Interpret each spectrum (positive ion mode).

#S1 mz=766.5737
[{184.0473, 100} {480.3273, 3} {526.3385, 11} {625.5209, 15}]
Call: Best ion formula, uncertain: C44H81NO7P+. Much of the strong signal is not assigned to this ion. RT 1185 s.

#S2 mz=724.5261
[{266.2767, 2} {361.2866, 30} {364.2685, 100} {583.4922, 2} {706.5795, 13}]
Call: Best ion formula, uncertain: C41H75NO7P+. A better scan would help confirm this. RT 1214 s.

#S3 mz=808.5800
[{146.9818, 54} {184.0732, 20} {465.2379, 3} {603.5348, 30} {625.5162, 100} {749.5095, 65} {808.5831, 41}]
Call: Peaks explained: 749.5095 C41H75NaO8P+, 603.5348 C39H71O4+, 146.9818 C2H5NaO4P+. Best ion formula, uncertain: C44H84NNaO8P+. Estimated probability 0.64. RT 1269 s.

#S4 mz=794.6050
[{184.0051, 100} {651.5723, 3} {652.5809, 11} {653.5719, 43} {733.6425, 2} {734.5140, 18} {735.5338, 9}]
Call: Best ion formula, uncertain: C46H85NO7P+. A better scan would help confirm this. Much of the strong signal is not assigned to this ion. RT 1253 s.

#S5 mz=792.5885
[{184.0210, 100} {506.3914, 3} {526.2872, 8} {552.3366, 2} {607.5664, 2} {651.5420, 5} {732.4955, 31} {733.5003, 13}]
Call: Best ion formula, uncertain: C46H83NO7P+. Much of the strong signal is not assigned to this ion. RT 1201 s.

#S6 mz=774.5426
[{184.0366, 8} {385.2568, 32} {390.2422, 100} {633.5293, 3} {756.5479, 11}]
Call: Ion formula C45H77NO7P+; adduct and structure open. A better scan would help confirm this. Estimated probability 0.96. RT 1199 s.

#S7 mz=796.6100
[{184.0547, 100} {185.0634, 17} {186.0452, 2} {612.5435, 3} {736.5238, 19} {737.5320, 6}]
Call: Best ion formula, uncertain: C46H85NO7P+. The selected precursor is its M+2 isotope peak. RT 1210 s.

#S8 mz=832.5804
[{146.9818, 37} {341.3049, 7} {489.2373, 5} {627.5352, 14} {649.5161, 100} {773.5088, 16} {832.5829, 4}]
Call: Peaks explained: 773.5088 C43H75NaO8P+, 146.9818 C2H5NaO4P+. Tentatively the lipid PC 38:4 (C46H84NO8P, [M+Na]+). Estimated probability 0.50. RT 1247 s.

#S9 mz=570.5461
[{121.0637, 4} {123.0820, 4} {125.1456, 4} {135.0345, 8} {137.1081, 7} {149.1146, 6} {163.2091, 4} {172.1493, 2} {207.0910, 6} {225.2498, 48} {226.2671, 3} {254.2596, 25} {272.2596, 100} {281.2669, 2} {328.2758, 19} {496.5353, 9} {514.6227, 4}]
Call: Best ion formula, uncertain: C35H72NO4+. A better scan would help confirm this. RT 1199 s.

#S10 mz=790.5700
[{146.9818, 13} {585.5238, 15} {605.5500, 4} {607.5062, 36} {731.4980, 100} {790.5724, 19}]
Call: C44H82NNaO7P+; most likely C44H82NO7P as [M+Na]+. No structure assigned. Estimated probability 0.77. RT 1205 s.

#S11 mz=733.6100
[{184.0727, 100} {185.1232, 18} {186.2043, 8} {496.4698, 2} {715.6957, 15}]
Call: Candidate ion formulas, none certain: C49H81O4+ (44% of fragment height). RT 1225 s.

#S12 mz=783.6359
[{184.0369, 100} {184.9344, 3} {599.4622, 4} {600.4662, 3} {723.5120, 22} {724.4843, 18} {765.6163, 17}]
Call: Probably SM 40:3;O2, C45H87N2O6P, as [M+H]+. A better scan would help confirm this. Estimated probability 0.76. RT 1249 s.

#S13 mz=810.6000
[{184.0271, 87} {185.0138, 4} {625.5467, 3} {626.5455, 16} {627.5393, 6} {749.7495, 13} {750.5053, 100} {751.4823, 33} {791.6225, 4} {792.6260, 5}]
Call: Best ion formula, uncertain: C46H85NO8P+. Much of the strong signal is not assigned to this ion. RT 1271 s.

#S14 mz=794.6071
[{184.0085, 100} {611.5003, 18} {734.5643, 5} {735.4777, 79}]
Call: Best ion formula, uncertain: C46H85NO7P+. A better scan would help confirm this. RT 1207 s.

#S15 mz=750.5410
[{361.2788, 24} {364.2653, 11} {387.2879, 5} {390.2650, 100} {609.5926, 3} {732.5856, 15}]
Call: Ion formula C43H77NO7P+; adduct and structure open. Class: Glycerophospholipids. A better scan would help confirm this. Estimated probability 0.98. RT 1233 s.

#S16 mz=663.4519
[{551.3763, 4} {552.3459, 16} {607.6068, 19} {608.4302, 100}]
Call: Ion formula C42H64O4P+; adduct and structure open. A better scan would help confirm this. RT 1272 s.

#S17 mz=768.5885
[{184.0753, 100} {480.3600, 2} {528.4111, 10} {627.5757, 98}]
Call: Best ion formula, uncertain: C44H83NO7P+. RT 1237 s.

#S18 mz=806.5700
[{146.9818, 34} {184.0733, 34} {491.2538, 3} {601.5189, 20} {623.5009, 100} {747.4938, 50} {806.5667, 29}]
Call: Probably PC 36:3, C44H82NO8P, as [M+Na]+. Estimated probability 0.84. RT 1193 s.

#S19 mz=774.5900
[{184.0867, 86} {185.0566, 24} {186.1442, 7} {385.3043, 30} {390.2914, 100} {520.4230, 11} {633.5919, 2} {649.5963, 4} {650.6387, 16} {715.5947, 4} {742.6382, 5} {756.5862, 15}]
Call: Best ion formula, uncertain: C46H80NO8+. A better scan would help confirm this. RT 1191 s.

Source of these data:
Source: Homo sapiens
Mass spectrometer: LTQ Velos ETD
Preparation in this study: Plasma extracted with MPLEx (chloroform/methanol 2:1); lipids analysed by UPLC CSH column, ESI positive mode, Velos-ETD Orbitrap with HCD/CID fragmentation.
Method: LC-MS/MS lipidomics, positive mode
Clinical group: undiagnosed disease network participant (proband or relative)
Material: blood plasma
Data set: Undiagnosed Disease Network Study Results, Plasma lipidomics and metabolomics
